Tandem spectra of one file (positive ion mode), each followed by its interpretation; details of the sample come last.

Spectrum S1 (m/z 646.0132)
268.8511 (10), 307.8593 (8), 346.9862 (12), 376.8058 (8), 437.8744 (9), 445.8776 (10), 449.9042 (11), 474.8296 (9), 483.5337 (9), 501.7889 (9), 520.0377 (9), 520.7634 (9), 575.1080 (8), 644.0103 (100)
Likely inorganic or metal-containing ion. Retention time: 1.2 min.

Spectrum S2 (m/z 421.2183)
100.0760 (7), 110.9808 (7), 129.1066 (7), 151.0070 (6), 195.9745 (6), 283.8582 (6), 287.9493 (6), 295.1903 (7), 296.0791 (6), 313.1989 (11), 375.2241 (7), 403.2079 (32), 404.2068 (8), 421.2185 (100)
Best ion formula, uncertain: C21H34NaO7+. A better scan would help confirm this. Retention time: 2.9 min.

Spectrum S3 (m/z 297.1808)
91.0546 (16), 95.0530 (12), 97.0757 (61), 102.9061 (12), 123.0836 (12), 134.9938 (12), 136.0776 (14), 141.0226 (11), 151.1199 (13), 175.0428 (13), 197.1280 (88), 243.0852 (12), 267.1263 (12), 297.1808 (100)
Best ion formula, uncertain: C15H25N2O4+. Retention time: 3.0 min.

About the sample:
Source: Rattus norvegicus
Acquired on: maXis
Preparation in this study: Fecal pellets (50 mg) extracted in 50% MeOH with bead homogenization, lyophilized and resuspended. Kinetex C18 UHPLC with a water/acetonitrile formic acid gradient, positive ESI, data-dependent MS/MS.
Material: feces
Method: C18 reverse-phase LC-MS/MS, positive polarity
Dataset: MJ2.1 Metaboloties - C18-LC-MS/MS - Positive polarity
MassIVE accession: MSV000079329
